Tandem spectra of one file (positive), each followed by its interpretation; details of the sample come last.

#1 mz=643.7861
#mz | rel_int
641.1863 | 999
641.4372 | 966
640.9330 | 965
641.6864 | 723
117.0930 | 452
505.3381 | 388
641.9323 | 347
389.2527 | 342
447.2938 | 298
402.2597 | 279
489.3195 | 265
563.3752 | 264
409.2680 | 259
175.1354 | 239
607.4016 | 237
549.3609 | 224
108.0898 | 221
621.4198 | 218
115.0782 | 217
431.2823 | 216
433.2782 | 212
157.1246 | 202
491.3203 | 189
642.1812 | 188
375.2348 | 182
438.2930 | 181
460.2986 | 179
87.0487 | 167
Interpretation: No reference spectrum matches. No formula scored well. Low-mass fragments fit 157.1246 C9H17O2+, 117.0930 C6H13O2+. RT 626 s.

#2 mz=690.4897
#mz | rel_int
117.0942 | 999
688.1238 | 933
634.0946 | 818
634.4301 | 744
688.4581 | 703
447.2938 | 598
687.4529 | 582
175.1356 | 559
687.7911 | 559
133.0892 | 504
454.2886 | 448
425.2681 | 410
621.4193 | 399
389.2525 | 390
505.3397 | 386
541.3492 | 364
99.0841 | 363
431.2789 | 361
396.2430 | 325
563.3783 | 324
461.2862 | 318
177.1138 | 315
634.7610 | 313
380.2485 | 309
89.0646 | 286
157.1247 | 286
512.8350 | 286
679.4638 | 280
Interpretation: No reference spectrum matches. No formula scored well. Losses from the precursor: C4H8 to 634.4301. Low-mass fragments fit 157.1247 C9H17O2+. RT 599 s.

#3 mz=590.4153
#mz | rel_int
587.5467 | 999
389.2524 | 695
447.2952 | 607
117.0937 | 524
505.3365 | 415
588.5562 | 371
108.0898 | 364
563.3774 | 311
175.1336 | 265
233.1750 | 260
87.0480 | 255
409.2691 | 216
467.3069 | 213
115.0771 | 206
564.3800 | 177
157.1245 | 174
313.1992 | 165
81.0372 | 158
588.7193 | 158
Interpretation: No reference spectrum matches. No formula scored well. Low-mass fragments fit 157.1245 C9H17O2+, 115.0771 C6H11O2+. RT 607 s.

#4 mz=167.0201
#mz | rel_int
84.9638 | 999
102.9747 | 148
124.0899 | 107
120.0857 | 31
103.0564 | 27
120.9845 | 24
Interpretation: Reads as inorganic or metal-containing ion. (p = 0.80). RT 748 s.

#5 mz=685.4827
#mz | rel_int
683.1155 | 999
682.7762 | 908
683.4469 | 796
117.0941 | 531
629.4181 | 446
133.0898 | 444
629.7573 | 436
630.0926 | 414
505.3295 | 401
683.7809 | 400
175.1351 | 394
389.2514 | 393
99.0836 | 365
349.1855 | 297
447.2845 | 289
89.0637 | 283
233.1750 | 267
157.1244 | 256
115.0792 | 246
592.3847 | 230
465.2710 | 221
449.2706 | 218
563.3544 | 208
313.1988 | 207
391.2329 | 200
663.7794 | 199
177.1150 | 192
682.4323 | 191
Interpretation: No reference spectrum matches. No formula scored well. Losses from the precursor: C4H8 to 629.4181. Low-mass fragments fit 157.1244 C9H17O2+. RT 586 s.

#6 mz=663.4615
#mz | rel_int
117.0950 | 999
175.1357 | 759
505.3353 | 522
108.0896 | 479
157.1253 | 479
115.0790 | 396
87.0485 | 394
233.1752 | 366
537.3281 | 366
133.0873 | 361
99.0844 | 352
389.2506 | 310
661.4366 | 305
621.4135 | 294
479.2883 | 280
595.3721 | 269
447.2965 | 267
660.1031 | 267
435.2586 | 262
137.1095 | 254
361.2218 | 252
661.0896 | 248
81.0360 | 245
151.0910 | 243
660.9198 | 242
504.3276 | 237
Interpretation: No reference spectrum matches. No formula scored well. Losses from the precursor: C3H6 to 621.4135. Low-mass fragments fit 137.1095 C8H13N2+. RT 589 s.

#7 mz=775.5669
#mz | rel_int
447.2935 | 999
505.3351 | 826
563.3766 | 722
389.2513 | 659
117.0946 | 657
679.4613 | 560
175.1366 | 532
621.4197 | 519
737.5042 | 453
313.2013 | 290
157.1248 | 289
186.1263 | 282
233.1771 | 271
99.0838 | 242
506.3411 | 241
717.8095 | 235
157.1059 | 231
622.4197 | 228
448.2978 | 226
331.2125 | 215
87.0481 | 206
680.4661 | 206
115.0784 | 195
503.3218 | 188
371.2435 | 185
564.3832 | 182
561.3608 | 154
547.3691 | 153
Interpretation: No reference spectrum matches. No formula scored well. Low-mass fragments fit 157.1248 C9H17O2+. RT 576 s.

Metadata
Species: Mus musculus
Mass spectrometer: impact
Study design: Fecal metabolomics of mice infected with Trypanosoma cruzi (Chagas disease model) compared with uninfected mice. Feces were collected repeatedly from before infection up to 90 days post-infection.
Run details: time: day 0 post-infection; treatment: uninfected control; method: LC-MS C18 positive ESI, maXis Impact; material: feces; latitude and longitude as deposited: 32.84 N, 117.26 W; health: healthy; extract: 50% methanol; infection phase: pre
Keywords: Chagas, fecal, Trypanosoma cruzi
MassIVE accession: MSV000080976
